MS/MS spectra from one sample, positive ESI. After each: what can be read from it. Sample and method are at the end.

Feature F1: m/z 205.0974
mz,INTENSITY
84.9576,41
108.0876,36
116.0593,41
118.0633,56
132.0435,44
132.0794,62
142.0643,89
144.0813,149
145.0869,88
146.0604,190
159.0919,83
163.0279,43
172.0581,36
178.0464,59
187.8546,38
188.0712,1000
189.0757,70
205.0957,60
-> [M+H]+ of C11H12N2O2; best candidate, uncertain: Tryptophan, NC(Cc1c[nH]c2ccccc12)C(=O)O. Likely class: Indoles and derivatives. Estimated probability 0.64. Retention time: 2.2 min.
Assigned peaks: 132.0435 C8H6NO+ loss of C3H7NO | 142.0643 C10H8N+ loss of CH5NO2 | 144.0813 C10H10N+ loss of CH3NO2 | 146.0604 C9H8NO+ loss of C2H5NO | 159.0919 C10H11N2+ loss of CH2O2 | 188.0712 C11H10NO2+ loss of NH3 | 205.0957 precursor
Ranked candidates for C11H12N2O2 [M+H]+: Tryptophan, NC(Cc1c[nH]c2ccccc12)C(=O)O 0.64 | none of these 0.36

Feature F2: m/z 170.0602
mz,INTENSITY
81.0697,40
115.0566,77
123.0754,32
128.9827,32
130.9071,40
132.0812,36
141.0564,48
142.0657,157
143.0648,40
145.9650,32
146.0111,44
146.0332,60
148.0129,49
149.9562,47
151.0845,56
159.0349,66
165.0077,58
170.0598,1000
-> Likely formula C11H7NO ([M+H]+, ion C11H8NO+). Retention time: 1.9 min.

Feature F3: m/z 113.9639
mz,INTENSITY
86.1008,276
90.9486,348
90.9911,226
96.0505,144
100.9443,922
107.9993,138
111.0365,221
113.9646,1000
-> Probably not a sample metabolite as such: iron adduct ion, FeC2H4NO+. A better scan would help confirm this. Estimated probability 0.94. Retention time: 2.1 min.

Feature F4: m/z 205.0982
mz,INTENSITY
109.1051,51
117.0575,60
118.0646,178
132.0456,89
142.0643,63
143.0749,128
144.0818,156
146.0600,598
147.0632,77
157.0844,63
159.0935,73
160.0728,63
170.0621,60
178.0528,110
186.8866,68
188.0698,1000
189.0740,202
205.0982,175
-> [M+H]+ of C11H12N2O2, probably Tryptophan, NC(Cc1c[nH]c2ccccc12)C(=O)O. A better scan would help confirm this. Estimated probability 0.87. Retention time: 2.1 min.
Assigned peaks: 118.0646 C8H8N+ from *c1c[nH]c2ccccc12 | 142.0643 C10H8N+ loss of CH5NO2 | 146.0600 C9H8NO+ loss of C2H5NO | 188.0698 C11H10NO2+ loss of NH3 | 205.0982 precursor
Ranked candidates for C11H12N2O2 [M+H]+: Tryptophan, NC(Cc1c[nH]c2ccccc12)C(=O)O 0.87 | none of these 0.13

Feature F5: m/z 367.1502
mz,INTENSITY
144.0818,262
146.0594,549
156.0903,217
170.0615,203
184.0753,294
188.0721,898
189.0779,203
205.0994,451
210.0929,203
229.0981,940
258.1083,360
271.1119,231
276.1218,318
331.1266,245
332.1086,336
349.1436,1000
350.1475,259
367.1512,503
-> Tentative composition C17H23N2O7+. A better scan would help confirm this. Retention time: 1.9 min.

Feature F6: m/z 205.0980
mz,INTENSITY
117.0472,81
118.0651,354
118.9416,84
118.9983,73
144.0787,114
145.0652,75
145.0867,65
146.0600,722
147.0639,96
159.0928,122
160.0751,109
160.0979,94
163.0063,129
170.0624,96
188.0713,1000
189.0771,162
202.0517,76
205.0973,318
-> [M+H]+ of C11H12N2O2, probably Tryptophan, NC(Cc1c[nH]c2ccccc12)C(=O)O. A better scan would help confirm this. Estimated probability 0.87. Retention time: 2.2 min.
Assigned peaks: 118.0651 C8H8N+ from *c1c[nH]c2ccccc12 | 145.0652 C10H9O+ loss of CH4N2O | 146.0600 C9H8NO+ loss of C2H5NO | 160.0751 C10H10NO+ loss of CH3NO | 188.0713 C11H10NO2+ loss of NH3 | 205.0973 precursor
Ranked candidates for C11H12N2O2 [M+H]+: Tryptophan, NC(Cc1c[nH]c2ccccc12)C(=O)O 0.87 | none of these 0.13

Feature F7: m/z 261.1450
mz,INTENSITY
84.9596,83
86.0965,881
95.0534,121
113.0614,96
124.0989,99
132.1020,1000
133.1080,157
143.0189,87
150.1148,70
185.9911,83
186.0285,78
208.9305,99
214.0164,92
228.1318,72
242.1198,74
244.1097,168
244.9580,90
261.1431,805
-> Likely formula C11H20N2O5 ([M+H]+, ion C11H21N2O5+). Likely class: Carboxylic acids and derivatives. Estimated probability 0.85. Retention time: 2.0 min.
Assigned peaks: 86.0965 C5H12N+ | 132.1020 C6H14NO2+ | 261.1431 precursor
Ranked candidates for C11H20N2O5 [M+H]+: 2-[[(4S)-4-amino-4-carboxybutanoyl]amino]hexanoic acid, CCCCC(NC(=O)CCC(N)C(=O)O)C(=O)O 0.14 | gamma-Glutamylleucine, CC(C)CC(NC(=O)CCC(N)C(=O)O)C(=O)O 0.06 | gamma-Glu-Ile, CCC(C)C(NC(=O)CCC(N)C(=O)O)C(=O)O 0.05 | none of these 0.75

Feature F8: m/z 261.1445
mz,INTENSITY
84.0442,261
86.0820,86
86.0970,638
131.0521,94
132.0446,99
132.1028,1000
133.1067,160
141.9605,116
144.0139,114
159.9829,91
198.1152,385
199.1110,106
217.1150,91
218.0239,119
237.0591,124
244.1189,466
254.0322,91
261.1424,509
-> Mass differences fit C5H7NO3 to 132.1028. Low-mass fragments fit 86.0970 C5H12N+, 84.0442 C4H6NO+. Often a marker: 86.0970 (leucine or isoleucine immonium), 84.0442 (glutamate or glutamine fragment); isomers are possible. Retention time: 2.0 min.

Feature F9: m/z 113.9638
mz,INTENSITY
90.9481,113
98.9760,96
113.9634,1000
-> Probably not a sample metabolite as such: iron adduct ion, FeC2H4NO+. A better scan would help confirm this. Estimated probability 0.95. Retention time: 2.2 min.

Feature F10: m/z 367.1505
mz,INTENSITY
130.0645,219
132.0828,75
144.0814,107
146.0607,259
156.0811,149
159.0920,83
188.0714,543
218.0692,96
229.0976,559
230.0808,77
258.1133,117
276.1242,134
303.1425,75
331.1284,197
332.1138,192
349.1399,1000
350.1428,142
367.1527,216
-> Likely 1-beta-D-Glucopyranosyl-L-tryptophan, NC(Cc1cn(C2OC(CO)C(O)C(O)C2O)c2ccccc12)C(=O)O or a close isomer (C17H22N2O7, [M+H]+). Estimated probability 0.82. Retention time: 2.0 min.
Assigned peaks: 130.0645 C9H8N+ | 144.0814 C10H10N+ | 146.0607 C9H8NO+ | 156.0811 C11H10N+ | 159.0920 C10H11N2+ | 188.0714 C11H10NO2+ | 229.0976 C13H13N2O2+ | 230.0808 C13H12NO3+ | 258.1133 C15H16NO3+ | 331.1284 C17H19N2O5+ loss of 2 H2O | 332.1138 C17H18NO6+ loss of H2O + NH3 | 349.1399 C17H21N2O6+ loss of H2O | 367.1527 precursor
Ranked candidates for C17H22N2O7 [M+H]+: Tryptophan 2-C-mannoside, NC(Cc1c(C2OC(CO)C(O)C(O)C2O)[nH]c2ccccc12)C(=O)O 0.30 | 1-beta-D-Glucopyranosyl-L-tryptophan, NC(Cc1cn(C2OC(CO)C(O)C(O)C2O)c2ccccc12)C(=O)O 0.22 | O=C(O)C1Cc2c([nH]c3ccccc23)C(C(O)C(O)C(O)C(O)CO)N1 0.03 | none of these 0.45

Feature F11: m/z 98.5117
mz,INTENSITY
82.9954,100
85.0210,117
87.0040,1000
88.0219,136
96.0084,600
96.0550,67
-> Unknown. Retention time: 2.2 min.

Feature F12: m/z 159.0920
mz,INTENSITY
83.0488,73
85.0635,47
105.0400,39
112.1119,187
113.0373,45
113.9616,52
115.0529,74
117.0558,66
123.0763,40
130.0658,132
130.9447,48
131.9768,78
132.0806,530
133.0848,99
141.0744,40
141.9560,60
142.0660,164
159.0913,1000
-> Likely formula C10H10N2 ([M+H]+, ion C10H11N2+). A better scan would help confirm this. Estimated probability 0.89. Retention time: 1.9 min.
Assigned peaks: 130.0658 C9H8N+ loss of CH3N | 132.0806 C9H10N+ loss of HCN | 142.0660 C10H8N+ loss of NH3 | 159.0913 precursor
Ranked candidates for C10H10N2 [M+H]+: 1,5-Naphthalenediamine, Nc1cccc2c(N)cccc12 0.21 | 1,2,3,4-tetrahydropyrrolo[2,3-b]indole, c1ccc2c3c([nH]c2c1)NCC3 0.10 | 1,8-Diaminonaphthalene, Nc1cccc2cccc(N)c12 0.03 | 2-(1H-indol-3-yl)ethanimine, N=CCc1c[nH]c2ccccc12 0.03 | none of these 0.63

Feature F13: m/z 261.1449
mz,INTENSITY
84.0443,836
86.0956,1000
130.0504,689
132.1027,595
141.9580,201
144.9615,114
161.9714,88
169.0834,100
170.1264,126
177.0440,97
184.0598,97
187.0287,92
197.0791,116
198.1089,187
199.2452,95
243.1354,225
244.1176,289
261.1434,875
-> Tentatively gamma-Glutamylleucine, CC(C)CC(NC(=O)CCC(N)C(=O)O)C(=O)O or a related isomer (C11H20N2O5, [M+H]+). Estimated probability 0.58. Retention time: 2.1 min.
Assigned peaks: 84.0443 C4H6NO+ | 86.0956 C5H12N+ | 130.0504 C5H8NO3+ | 132.1027 C6H14NO2+ | 184.0598 C8H10NO4+ loss of C3H11NO | 244.1176 C11H18NO5+ loss of NH3 | 261.1434 precursor
Ranked candidates for C11H20N2O5 [M+H]+: gamma-Glutamylleucine, CC(C)CC(NC(=O)CCC(N)C(=O)O)C(=O)O 0.43 | gamma-Glu-Ile, CCC(C)C(NC(=O)CCC(N)C(=O)O)C(=O)O 0.23 | 2-[[(4S)-4-amino-4-carboxybutanoyl]amino]hexanoic acid, CCCCC(NC(=O)CCC(N)C(=O)O)C(=O)O 0.04 | none of these 0.30

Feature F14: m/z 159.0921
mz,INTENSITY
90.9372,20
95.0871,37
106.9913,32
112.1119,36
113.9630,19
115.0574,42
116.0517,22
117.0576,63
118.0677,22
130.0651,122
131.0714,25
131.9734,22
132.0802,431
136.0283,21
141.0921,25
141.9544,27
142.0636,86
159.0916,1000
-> Likely formula C10H10N2 ([M+H]+, ion C10H11N2+). A better scan would help confirm this. Estimated probability 0.80. Retention time: 2.0 min.
Assigned peaks: 117.0576 C8H7N+• | 130.0651 C9H8N+ loss of CH3N | 132.0802 C9H10N+ loss of HCN | 159.0916 precursor
Ranked candidates for C10H10N2 [M+H]+: 1,2,3,4-tetrahydropyrrolo[2,3-b]indole, c1ccc2c3c([nH]c2c1)NCC3 0.34 | 3-(aziridin-2-yl)-1H-indole, c1ccc2c(C3CN3)c[nH]c2c1 0.05 | 2-(1H-indol-3-yl)ethanimine, N=CCc1c[nH]c2ccccc12 0.03 | none of these 0.58

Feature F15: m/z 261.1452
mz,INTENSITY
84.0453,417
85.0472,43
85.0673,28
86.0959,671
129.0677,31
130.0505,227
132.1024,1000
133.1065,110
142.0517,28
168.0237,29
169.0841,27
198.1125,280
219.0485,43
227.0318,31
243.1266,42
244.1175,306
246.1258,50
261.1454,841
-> Tentatively gamma-Glutamylleucine, CC(C)CC(NC(=O)CCC(N)C(=O)O)C(=O)O or a related isomer (C11H20N2O5, [M+H]+). Estimated probability 0.55. Retention time: 2.1 min.
Assigned peaks: 84.0453 C4H6NO+ | 86.0959 C5H12N+ | 130.0505 C5H8NO3+ | 132.1024 C6H14NO2+ | 198.1125 C10H16NO3+ loss of CH5NO2 | 244.1175 C11H18NO5+ loss of NH3 | 261.1454 precursor
Ranked candidates for C11H20N2O5 [M+H]+: gamma-Glutamylleucine, CC(C)CC(NC(=O)CCC(N)C(=O)O)C(=O)O 0.55 | gamma-Glu-Ile, CCC(C)C(NC(=O)CCC(N)C(=O)O)C(=O)O 0.15 | 2-[[(4S)-4-amino-4-carboxybutanoyl]amino]hexanoic acid, CCCCC(NC(=O)CCC(N)C(=O)O)C(=O)O 0.08 | none of these 0.22

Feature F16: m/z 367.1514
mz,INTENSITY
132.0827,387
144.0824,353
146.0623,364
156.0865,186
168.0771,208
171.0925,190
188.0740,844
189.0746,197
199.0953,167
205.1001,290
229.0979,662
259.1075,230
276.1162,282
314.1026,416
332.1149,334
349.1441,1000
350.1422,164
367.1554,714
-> Mass differences fit H2O + NH3 to 332.1149. Retention time: 1.9 min.

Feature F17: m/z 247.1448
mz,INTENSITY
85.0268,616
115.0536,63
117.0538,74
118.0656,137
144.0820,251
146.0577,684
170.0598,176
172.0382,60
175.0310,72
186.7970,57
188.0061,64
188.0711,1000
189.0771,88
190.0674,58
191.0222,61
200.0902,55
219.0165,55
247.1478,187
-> The ion is C14H19N2O2+. A better scan would help confirm this. Retention time: 2.2 min.

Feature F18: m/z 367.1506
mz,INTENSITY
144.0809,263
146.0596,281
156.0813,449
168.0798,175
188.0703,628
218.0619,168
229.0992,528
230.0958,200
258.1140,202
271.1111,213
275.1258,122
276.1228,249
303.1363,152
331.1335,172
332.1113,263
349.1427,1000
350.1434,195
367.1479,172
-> The ion is C17H23N2O7+. A better scan would help confirm this. Retention time: 2.0 min.

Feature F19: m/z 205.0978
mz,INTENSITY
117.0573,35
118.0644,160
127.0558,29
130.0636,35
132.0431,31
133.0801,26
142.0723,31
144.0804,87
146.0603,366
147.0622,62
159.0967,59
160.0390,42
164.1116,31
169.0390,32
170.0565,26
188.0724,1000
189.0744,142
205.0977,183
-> The ion is C11H13N2O2+. A better scan would help confirm this. Retention time: 2.1 min.

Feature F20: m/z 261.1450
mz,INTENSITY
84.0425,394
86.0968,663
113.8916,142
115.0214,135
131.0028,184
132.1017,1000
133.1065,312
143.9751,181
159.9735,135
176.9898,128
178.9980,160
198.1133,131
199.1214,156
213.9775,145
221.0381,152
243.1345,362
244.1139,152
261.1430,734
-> Tentatively gamma-Glutamylleucine, CC(C)CC(NC(=O)CCC(N)C(=O)O)C(=O)O or a related isomer (C11H20N2O5, [M+H]+). Retention time: 2.0 min.

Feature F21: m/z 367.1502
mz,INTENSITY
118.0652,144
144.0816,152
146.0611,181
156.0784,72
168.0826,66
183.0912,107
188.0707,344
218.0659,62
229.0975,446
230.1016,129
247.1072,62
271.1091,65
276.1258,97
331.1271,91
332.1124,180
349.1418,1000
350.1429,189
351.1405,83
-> The ion is C17H23N2O7+. Retention time: 2.0 min.

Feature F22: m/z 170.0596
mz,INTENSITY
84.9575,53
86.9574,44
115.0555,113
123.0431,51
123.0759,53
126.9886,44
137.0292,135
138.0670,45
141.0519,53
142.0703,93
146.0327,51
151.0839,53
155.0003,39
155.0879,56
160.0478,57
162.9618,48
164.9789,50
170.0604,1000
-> The ion is C11H8NO+. A better scan would help confirm this. Retention time: 1.9 min.

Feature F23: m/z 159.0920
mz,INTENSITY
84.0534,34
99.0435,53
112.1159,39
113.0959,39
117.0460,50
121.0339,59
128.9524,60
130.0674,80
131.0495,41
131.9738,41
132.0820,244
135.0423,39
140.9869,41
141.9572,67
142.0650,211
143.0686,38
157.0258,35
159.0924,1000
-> Likely formula C10H10N2 ([M+H]+, ion C10H11N2+). Retention time: 1.9 min.

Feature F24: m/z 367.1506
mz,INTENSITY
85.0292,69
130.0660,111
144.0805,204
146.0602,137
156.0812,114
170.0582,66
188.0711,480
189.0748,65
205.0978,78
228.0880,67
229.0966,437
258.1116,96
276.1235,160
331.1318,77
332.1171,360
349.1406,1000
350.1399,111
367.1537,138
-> Likely 1-beta-D-Glucopyranosyl-L-tryptophan, NC(Cc1cn(C2OC(CO)C(O)C(O)C2O)c2ccccc12)C(=O)O or a close isomer (C17H22N2O7, [M+H]+). Estimated probability 0.81. Retention time: 2.0 min.
Assigned peaks: 85.0292 C4H5O2+ | 130.0660 C9H8N+ | 144.0805 C10H10N+ | 146.0602 C9H8NO+ | 156.0812 C11H10N+ | 188.0711 C11H10NO2+ | 205.0978 C11H13N2O2+ | 229.0966 C13H13N2O2+ | 258.1116 C15H16NO3+ | 276.1235 C15H18NO4+ loss of C2H5NO3 | 349.1406 C17H21N2O6+ loss of H2O | 367.1537 precursor
Ranked candidates for C17H22N2O7 [M+H]+: Tryptophan 2-C-mannoside, NC(Cc1c(C2OC(CO)C(O)C(O)C2O)[nH]c2ccccc12)C(=O)O 0.30 | 1-beta-D-Glucopyranosyl-L-tryptophan, NC(Cc1cn(C2OC(CO)C(O)C(O)C2O)c2ccccc12)C(=O)O 0.22 | O=C(O)C1Cc2c([nH]c3ccccc23)C(C(O)C(O)C(O)C(O)CO)N1 0.03 | none of these 0.45

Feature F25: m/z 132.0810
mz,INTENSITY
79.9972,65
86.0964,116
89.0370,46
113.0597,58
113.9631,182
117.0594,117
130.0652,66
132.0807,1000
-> The ion is C9H10N+. A better scan would help confirm this. Retention time: 2.0 min.

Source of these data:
Organism or sample type: Homo sapiens
Instrument: maXis 4G
Preparation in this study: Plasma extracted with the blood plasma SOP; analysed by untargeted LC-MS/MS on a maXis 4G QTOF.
Clinical group: healthy
Material: blood plasma
Study: Nobel twin study blood plasma
Keywords: blood, serum, twins, NAFLD, Cirrhosis
